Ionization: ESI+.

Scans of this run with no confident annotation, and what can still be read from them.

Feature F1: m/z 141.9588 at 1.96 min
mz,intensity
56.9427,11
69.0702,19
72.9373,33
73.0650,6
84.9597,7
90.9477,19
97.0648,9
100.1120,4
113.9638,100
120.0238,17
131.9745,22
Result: Reads as inorganic or metal-containing ion.

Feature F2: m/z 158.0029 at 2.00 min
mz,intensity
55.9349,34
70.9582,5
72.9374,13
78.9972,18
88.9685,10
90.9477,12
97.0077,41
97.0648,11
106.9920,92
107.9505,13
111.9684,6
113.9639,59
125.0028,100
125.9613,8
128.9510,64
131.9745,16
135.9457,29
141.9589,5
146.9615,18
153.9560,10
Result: Probably not a sample metabolite as such: iron adduct ion, FeC5H10O2+. This scan alone may not settle the call.

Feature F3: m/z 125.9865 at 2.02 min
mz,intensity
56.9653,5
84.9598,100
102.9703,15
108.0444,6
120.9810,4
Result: Probably not a sample metabolite as such: calcium adduct ion, CaC3H4NO2+.

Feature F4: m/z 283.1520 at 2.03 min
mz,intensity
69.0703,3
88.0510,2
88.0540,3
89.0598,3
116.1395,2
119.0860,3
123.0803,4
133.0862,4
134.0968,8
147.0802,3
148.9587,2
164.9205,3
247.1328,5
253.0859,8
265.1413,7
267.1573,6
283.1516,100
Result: Best ion formula, uncertain: C13H24NaO5+. This scan alone may not settle the call.

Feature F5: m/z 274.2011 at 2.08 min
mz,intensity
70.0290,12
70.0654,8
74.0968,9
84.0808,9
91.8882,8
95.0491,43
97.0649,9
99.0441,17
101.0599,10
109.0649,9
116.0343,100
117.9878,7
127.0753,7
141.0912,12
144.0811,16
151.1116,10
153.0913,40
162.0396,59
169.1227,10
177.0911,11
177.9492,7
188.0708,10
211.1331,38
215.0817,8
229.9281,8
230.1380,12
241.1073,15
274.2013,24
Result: Best ion formula, uncertain: C14H28NO4+. This scan alone may not settle the call.
Fragment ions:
- 70.0290 = C3H4NO+
- 70.0654 = C4H8N+
- 74.0968 = C4H12N+
- 84.0808 = C5H10N+
- 95.0491 = C6H7O+
- 97.0649 = C6H9O+
- 99.0441 = C5H7O2+
- 101.0599 = C5H9O2+
- 109.0649 = C7H9O+
- 116.0343 = C4H6NO3+
- 127.0753 = C7H11O2+
- 141.0912 = C8H13O2+
- 144.0811 = C10H10N+
- 169.1227 = C10H17O2+
- 211.1331 = C12H19O3+
- 230.1380 = C11H20NO4+
- 274.2013 = precursor

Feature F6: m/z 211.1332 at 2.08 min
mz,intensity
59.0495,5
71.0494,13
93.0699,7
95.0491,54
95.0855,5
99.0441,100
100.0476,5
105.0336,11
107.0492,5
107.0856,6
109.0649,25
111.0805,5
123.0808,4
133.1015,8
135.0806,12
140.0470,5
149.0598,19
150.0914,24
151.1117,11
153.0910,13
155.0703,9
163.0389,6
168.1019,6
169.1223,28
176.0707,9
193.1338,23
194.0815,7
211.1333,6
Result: C12H19O3+; most likely C12H18O3 as [M+H]+. No structure assigned.
Fragment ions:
- 59.0495 = C3H7O+
- 71.0494 = C4H7O+
- 93.0699 = C7H9+
- 95.0491 = C6H7O+
- 95.0855 = C7H11+
- 99.0441 = C5H7O2+
- 105.0336 = C7H5O+
- 107.0492 = C7H7O+
- 107.0856 = C8H11+
- 109.0649 = C7H9O+
- 111.0805 = C7H11O+
- 123.0808 = C8H11O+
- 133.1015 = C10H13+
- 135.0806 = C9H11O+
- 149.0598 = C9H9O2+
- 151.1117 = C10H15O+
- 153.0910 = C9H13O2+
- 155.0703 = C8H11O3+
- 169.1223 = C10H17O2+
- 211.1333 = precursor

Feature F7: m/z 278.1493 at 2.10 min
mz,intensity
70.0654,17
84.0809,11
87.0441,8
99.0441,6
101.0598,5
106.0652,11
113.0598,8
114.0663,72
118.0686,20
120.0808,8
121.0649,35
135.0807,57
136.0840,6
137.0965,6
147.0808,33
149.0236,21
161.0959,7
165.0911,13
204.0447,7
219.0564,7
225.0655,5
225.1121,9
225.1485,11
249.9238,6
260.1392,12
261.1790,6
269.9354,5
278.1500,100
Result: Neutral losses: H2O to 260.1392. Formula candidates: C14H20N3O3+ (score 0.65, explains 80%). If right, neutral C14H19N3O3, [M+H]+. Assuming C14H20N3O3+: fragments: 260.1392 C14H18N3O2+, 165.0911 C10H13O2+, 161.0959 C11H13O+, 149.0236 C8H5O3+, 147.0808 C10H11O+, 137.0965 C9H13O+, 135.0807 C9H11O+, 121.0649 C8H9O+, 120.0808 C8H10N+, 114.0663 C4H8N3O+, 113.0598 C6H9O2+, 106.0652 C7H8N+, 101.0598 C5H9O2+, 99.0441 C5H7O2+, 87.0441 C4H7O2+, 84.0809 C5H10N+, 70.0654 C4H8N+.

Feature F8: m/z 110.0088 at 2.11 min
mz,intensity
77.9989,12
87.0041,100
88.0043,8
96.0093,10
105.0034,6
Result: Probably not a sample metabolite as such: magnesium adduct ion, MgC3H4NO2+.

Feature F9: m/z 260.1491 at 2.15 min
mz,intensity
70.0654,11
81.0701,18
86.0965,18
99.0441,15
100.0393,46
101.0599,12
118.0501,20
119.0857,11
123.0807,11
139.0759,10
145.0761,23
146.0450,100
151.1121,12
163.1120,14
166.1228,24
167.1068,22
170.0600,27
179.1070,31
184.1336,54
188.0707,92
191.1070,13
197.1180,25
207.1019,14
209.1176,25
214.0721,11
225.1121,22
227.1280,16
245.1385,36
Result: Best ion formula, uncertain: C12H22NO5+.
Fragment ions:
- 70.0654 = C4H8N+
- 81.0701 = C6H9+
- 86.0965 = C5H12N+
- 99.0441 = C5H7O2+
- 100.0393 = C4H6NO2+
- 101.0599 = C5H9O2+
- 118.0501 = C4H8NO3+
- 119.0857 = C9H11+
- 123.0807 = C8H11O+
- 139.0759 = C8H11O2+
- 146.0450 = C5H8NO4+
- 151.1121 = C10H15O+
- 163.1120 = C11H15O+
- 166.1228 = C10H16NO+
- 167.1068 = C10H15O2+
- 179.1070 = C11H15O2+
- 184.1336 = C10H18NO2+
- 197.1180 = C11H17O3+
- 207.1019 = C12H15O3+
- 225.1121 = C12H17O4+

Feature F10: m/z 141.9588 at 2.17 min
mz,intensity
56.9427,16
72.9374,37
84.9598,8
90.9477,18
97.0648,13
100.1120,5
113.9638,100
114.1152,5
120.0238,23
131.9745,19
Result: Reads as inorganic or metal-containing ion.

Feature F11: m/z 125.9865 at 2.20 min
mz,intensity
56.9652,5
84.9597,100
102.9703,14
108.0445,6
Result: Probably not a sample metabolite as such: calcium adduct ion, CaC3H4NO2+.

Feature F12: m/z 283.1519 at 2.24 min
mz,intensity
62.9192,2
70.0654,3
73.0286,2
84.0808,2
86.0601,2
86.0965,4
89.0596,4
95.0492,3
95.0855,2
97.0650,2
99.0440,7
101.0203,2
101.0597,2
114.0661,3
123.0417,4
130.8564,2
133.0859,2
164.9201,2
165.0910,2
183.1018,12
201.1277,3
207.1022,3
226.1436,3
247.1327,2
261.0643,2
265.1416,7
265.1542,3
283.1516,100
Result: Neutral losses: H2O to 265.1416. By mass alone: 133.0859 C6H13O3+, 114.0661 C4H8N3O+, 101.0597 C5H9O2+, 99.0440 C5H7O2+, 97.0650 C6H9O+, 95.0855 C7H11+, 89.0596 C4H9O2+, 86.0965 C5H12N+, 86.0601 C4H8NO+, 84.0808 C5H10N+, 73.0286 C3H5O2+, 70.0654 C4H8N+. Formula candidates: C11H19N6O3+ (score 0.37, explains 70%).

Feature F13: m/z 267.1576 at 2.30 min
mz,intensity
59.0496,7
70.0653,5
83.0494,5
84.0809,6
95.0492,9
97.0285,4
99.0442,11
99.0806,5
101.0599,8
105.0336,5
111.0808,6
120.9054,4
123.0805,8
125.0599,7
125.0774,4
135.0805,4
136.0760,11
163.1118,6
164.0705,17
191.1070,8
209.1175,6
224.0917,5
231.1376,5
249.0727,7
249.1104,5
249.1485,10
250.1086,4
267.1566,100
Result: Neutral losses: 2 H2O to 231.1376. By mass alone: 163.1118 C11H15O+, 135.0805 C9H11O+, 125.0599 C7H9O2+, 123.0805 C8H11O+, 111.0808 C7H11O+, 101.0599 C5H9O2+, 99.0806 C6H11O+, 99.0442 C5H7O2+, 97.0285 C5H5O2+, 95.0492 C6H7O+, 84.0809 C5H10N+, 83.0494 C5H7O+, 70.0653 C4H8N+, 59.0496 C3H7O+.

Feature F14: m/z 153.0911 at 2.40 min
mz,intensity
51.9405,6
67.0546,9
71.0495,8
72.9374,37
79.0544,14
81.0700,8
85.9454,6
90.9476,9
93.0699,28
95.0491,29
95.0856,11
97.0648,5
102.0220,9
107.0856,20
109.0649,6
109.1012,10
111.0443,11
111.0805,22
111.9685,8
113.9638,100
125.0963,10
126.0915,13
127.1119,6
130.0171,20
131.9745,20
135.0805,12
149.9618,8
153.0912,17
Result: C9H13O2+; most likely C9H12O2 as [M+H]+. No structure assigned. Some main peaks are unassigned, so the spectrum may be mixed.

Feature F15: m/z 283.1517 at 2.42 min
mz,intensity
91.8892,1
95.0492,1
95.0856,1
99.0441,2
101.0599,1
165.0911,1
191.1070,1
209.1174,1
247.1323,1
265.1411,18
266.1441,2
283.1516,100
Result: C13H24NaO5+; most likely C13H24O5 as [M+Na]+. No structure assigned.
Fragment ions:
- 95.0492 = C6H7O+
- 95.0856 = C7H11+
- 99.0441 = C5H7O2+
- 101.0599 = C5H9O2+
- 165.0911 = C10H13O2+
- 191.1070 = C12H15O2+
- 209.1174 = C12H17O3+
- 265.1411 = C13H22NaO4+
- 283.1516 = precursor

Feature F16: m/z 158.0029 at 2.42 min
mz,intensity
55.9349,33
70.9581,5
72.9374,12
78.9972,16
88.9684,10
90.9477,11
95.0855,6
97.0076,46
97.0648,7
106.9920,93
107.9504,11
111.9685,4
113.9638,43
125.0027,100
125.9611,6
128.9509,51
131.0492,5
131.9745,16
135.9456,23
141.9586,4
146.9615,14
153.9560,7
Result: Probably not a sample metabolite as such: iron adduct ion, FeC5H10O2+. This scan alone may not settle the call.

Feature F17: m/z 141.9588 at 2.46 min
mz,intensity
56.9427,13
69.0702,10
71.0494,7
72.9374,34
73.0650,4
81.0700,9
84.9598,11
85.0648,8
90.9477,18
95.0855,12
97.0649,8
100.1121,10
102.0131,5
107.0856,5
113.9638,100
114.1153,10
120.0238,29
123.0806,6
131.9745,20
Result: Reads as inorganic or metal-containing ion.

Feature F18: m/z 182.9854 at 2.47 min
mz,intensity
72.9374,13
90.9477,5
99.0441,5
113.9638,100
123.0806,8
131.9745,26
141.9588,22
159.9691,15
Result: Reads as inorganic or metal-containing ion.

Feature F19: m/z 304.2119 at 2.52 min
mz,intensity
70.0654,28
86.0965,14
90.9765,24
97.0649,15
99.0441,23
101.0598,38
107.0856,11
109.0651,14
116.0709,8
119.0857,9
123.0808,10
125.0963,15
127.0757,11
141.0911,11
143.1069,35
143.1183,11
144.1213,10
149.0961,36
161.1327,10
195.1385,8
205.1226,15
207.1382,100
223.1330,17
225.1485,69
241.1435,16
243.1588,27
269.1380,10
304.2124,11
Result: Best ion formula, uncertain: C15H30NO5+.
Fragment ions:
- 97.0649 = C6H9O+
- 99.0441 = C5H7O2+
- 101.0598 = C5H9O2+
- 107.0856 = C8H11+
- 109.0651 = C7H9O+
- 119.0857 = C9H11+
- 123.0808 = C8H11O+
- 125.0963 = C8H13O+
- 127.0757 = C7H11O2+
- 141.0911 = C8H13O2+
- 143.1069 = C8H15O2+
- 149.0961 = C10H13O+
- 161.1327 = C12H17+
- 195.1385 = C12H19O2+
- 205.1226 = C13H17O2+
- 207.1382 = C13H19O2+
- 223.1330 = C13H19O3+
- 225.1485 = C13H21O3+
- 241.1435 = C13H21O4+
- 243.1588 = C13H23O4+
- 304.2124 = precursor
